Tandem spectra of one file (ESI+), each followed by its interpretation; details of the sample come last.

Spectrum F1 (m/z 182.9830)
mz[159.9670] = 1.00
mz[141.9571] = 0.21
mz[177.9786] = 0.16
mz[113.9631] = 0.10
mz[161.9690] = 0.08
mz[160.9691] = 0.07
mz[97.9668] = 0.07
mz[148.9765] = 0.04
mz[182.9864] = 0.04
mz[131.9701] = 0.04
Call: Likely inorganic or metal-containing ion. Confidence 0.80. RT = 10.0 min

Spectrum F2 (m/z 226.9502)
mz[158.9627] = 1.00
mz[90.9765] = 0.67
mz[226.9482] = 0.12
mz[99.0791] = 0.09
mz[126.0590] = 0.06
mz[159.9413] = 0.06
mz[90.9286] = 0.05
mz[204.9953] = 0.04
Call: Reads as salt cluster ion (C3HO4F3Na3+). A better scan would help confirm this. Confidence 0.95. RT = 9.9 min

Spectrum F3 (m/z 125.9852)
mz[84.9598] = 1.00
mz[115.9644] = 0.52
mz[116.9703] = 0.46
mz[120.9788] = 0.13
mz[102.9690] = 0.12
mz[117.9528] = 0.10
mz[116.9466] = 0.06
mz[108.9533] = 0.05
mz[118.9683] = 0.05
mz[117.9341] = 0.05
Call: Likely inorganic or metal-containing ion. Confidence 0.80. RT = 10.0 min

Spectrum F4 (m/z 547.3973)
mz[193.0122] = 1.00 "C9H5O5+"
mz[305.1393] = 1.00 "C17H21O5+"
mz[323.1482] = 0.53 "C17H23O6+"
mz[306.1398] = 0.26
mz[194.0188] = 0.20
mz[305.0981] = 0.13
mz[305.0799] = 0.11
mz[324.1284] = 0.09
mz[113.1287] = 0.08
mz[399.2698] = 0.07 "C22H39O6+ loss of C11H16"
Call: Ion C33H55O6+, likely [M+H]+ of C33H54O6; structure open. Confidence 0.93. RT = 9.9 min.
Chance of each structure for C33H54O6 [M+H]+: 0.30 Tris(2-ethylhexyl)trimellitate, CCCCC(CC)COC(=O)c1ccc(C(=O)OCC(CC)CCCC)c(C(=O)OCC(CC)CCCC)c1 | 0.14 trioctyl benzene-1,2,4-tricarboxylate, CCCCCCCCOC(=O)c1ccc(C(=O)OCCCCCCCC)c(C(=O)OCCCCCCCC)c1 | 0.09 tris(6-methylheptyl) benzene-1,2,4-tricarboxylate, CC(C)CCCCCOC(=O)c1ccc(C(=O)OCCCCCC(C)C)c(C(=O)OCCCCCC(C)C)c1 | 0.04 trioctan-2-yl benzene-1,2,4-tricarboxylate, CCCCCCC(C)OC(=O)c1ccc(C(=O)OC(C)CCCCCC)c(C(=O)OC(C)CCCCCC)c1 | 0.43 other

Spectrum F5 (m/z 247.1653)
mz[124.0858] = 1.00 "C6H10N3+ loss of C6H9N3"
mz[247.1675] = 0.39 "precursor"
mz[125.0883] = 0.23
mz[189.1008] = 0.12
mz[206.1350] = 0.11
mz[232.8906] = 0.09
mz[159.0905] = 0.07 "C10H11N2+ loss of C2H8N4"
mz[207.1470] = 0.07
mz[165.1062] = 0.07
mz[204.9937] = 0.05
Call: The ion is C12H19N6+. A better scan would help confirm this. Confidence 0.97. RT = 10.0 min

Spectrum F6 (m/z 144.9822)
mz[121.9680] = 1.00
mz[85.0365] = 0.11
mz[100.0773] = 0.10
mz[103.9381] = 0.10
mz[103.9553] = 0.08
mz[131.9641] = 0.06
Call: Reads as chromium adduct ion (CrC2H7NO3+). Confidence 0.86. RT = 9.9 min

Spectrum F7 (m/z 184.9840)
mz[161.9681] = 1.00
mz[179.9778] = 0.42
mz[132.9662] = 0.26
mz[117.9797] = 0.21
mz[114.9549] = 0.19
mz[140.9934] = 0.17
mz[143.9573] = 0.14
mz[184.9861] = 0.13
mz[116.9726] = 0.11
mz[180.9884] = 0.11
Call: Likely inorganic or metal-containing ion. A better scan would help confirm this. Confidence 0.78. RT = 10.0 min

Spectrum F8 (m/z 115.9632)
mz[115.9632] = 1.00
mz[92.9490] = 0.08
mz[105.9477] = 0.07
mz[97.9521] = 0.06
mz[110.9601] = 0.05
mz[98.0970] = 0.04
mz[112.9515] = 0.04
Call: Likely inorganic or metal-containing ion. Confidence 0.80. RT = 10.0 min

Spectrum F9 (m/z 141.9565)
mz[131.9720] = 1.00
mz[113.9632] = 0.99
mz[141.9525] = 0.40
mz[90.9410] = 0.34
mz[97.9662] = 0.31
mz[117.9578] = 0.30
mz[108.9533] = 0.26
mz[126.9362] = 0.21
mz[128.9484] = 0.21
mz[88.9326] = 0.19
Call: Likely inorganic or metal-containing ion. A better scan would help confirm this. Confidence 0.76. RT = 10.0 min

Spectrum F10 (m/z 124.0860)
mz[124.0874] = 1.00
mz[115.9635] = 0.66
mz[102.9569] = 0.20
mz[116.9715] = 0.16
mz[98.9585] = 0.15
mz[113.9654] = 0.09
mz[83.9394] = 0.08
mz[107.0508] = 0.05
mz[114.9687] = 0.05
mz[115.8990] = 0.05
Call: Ion formula probably C6H10N3+. A better scan would help confirm this. Much of the strong signal is not assigned to this ion. RT = 10.0 min

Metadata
Source: Staphylococcus saprophyticus
MS platform: maXis
Extract: methanol
Medium: Tryptic Soy Broth
Setting: healthy human skin isolate
Material: bacterial culture supernatant extract
Dataset: Staphylococcus healthy skin isolates
Accession: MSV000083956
